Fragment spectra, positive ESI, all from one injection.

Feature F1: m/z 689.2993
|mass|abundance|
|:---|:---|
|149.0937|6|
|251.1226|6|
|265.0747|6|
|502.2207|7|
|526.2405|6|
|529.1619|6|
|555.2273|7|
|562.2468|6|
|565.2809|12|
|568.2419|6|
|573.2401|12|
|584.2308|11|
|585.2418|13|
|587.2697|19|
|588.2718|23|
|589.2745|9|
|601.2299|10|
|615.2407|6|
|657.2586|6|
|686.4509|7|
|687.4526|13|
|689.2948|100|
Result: Likely formula C38H42N4O7 ([M+Na]+, ion C38H42N4NaO7+). Another ion of the same compound would help confirm this. RT 593 s.
Peak assignments: 529.1619 C32H26NaO6+; 689.2948 precursor

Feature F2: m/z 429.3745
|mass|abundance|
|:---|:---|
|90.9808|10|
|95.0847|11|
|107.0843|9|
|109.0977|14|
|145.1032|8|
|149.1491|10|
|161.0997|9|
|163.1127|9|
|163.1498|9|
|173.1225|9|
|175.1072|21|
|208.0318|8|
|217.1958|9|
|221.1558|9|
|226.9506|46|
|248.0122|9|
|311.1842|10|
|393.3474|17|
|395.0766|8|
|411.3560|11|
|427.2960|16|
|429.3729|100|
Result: Best ion formula, uncertain: C29H49O2+. A better scan would help confirm this. RT 623 s.

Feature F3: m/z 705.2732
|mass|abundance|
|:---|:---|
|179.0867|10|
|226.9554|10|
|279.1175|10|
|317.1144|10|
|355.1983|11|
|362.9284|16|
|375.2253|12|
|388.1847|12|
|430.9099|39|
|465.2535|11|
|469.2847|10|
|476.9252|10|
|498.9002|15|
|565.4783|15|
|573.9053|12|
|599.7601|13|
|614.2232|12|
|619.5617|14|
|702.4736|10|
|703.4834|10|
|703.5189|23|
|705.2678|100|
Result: Best ion formula, uncertain: C38H42KN4O7+. Another ion of the same compound would help confirm this. RT 597 s.

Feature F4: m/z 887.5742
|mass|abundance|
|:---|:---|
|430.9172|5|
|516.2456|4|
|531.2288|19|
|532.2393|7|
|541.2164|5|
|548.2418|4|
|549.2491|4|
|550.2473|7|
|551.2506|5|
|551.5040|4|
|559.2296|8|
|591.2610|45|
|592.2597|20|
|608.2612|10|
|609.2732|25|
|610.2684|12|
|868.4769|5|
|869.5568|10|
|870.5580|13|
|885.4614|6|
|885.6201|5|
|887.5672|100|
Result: Best ion formula, uncertain: C55H75N4O6+. RT 614 s.
Peak assignments: 516.2456 C30H34N3O5+; 532.2393 C30H34N3O6+; 548.2418 C35H34NO5+; 549.2491 C33H33N4O4+; 551.2506 C34H35N2O5+; 559.2296 C34H31N4O4+; 591.2610 C35H35N4O5+; 609.2732 C35H37N4O6+; 869.5568 C55H73N4O5+ (H2O lost); 887.5672 precursor
Ranked candidates for C55H74N4O6 [M+H]+: Bacteriochlorophyll B, CC=C1c2cc3[nH]c4c(c3C)C(=O)C(C(=O)OC)c4c3nc(cc4[nH]c(cc(n2)C1C)c(C(C)=O)c4C)C(C)C3CCC(=O)OCC=C(C)CCCC(C)CCCC(C)CCCC(C)C, p=0.20; C=Cc1c(C)c2cc3nc(c4c5[nH]c(cc6nc(cc1[nH]2)C(CO)=C6CC)c(C)c5C(O)=C4C(=O)OC)C(CCC(=O)OCC=C(C)CCCC(C)CCCC(C)CCCC(C)C)C3C, p=0.05; not listed, p=0.75

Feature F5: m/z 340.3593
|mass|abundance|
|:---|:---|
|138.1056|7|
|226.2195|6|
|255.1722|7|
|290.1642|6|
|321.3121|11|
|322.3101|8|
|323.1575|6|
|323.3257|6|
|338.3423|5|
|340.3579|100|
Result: Best ion formula, uncertain: C22H46NO+. This spectrum alone may not be enough to confirm it. RT 629 s.

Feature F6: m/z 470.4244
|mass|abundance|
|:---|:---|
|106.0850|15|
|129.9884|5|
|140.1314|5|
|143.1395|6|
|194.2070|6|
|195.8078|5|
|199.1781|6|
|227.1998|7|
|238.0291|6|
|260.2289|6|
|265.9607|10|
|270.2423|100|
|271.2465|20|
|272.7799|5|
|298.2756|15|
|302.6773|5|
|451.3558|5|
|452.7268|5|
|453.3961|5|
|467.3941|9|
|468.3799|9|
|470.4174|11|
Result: Best ion formula, uncertain: C28H56NO4+. RT 630 s.
Peak assignments: 106.0850 C4H12NO2+; 227.1998 C14H27O2+; 270.2423 C16H32NO2+; 298.2756 C18H36NO2+; 453.3961 C28H53O4+ (NH3 lost); 470.4174 precursor

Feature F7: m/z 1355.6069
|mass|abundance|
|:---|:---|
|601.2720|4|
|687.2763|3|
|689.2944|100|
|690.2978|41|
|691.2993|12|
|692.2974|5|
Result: Best ion formula, uncertain: C76H84N8NaO14+. Another ion of the same compound would help confirm this. Much of the strong signal is not assigned to this ion. RT 597 s.

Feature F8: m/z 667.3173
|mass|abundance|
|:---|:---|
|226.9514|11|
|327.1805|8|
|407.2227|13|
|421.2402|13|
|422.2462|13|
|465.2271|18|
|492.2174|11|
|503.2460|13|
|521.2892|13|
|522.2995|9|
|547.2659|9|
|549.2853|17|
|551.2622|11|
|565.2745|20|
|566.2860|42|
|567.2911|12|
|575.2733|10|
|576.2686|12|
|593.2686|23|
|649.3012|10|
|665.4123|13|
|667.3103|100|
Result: Best ion formula, uncertain: C38H43N4O7+. A better scan would help confirm this. RT 591 s.
Peak assignments: 551.2622 C33H35N4O4+; 575.2733 C33H39N2O7+ (C5H4N2 lost); 649.3012 C38H41N4O6+ (H2O lost); 667.3103 precursor
Ranked candidates for C38H42N4O7 [M+H]+: C=Cc1c(C)c2cc3nc(c4c5nc(cc6[nH]c(cc1[nH]2)c(C)c6CC)C(C)=C5C(=O)OC4(O)C(=O)OCC)C(CCC(=O)OCC)C3C, p=0.28; COC(=O)CCC1=C(C)C2=NC1=CC1=NC(=Cc3[nH]c(c(=C(C)O)c3C)=CC3=NC(=C2)C(CCC(=O)OC)=C3C)C(C)=C1CCC(=O)OC, p=0.04; CCOC(=O)CC(O)=c1c(C)c2[nH]c1=CC1=NC(=CC3=NC(=CC4=NC(=C2)C(C)=C4CCC(=O)OC)C(CCC(=O)OC)=C3C)C(C)=C1C, p=0.03; not listed, p=0.65

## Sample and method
Source: Cyanobacteria
Acquired on: maXis
Preparation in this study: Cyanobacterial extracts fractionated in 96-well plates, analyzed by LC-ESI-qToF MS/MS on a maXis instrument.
Sample: method: LC-ESI-qToF MS/MS, maXis
Title: Cyanobacteria
Repository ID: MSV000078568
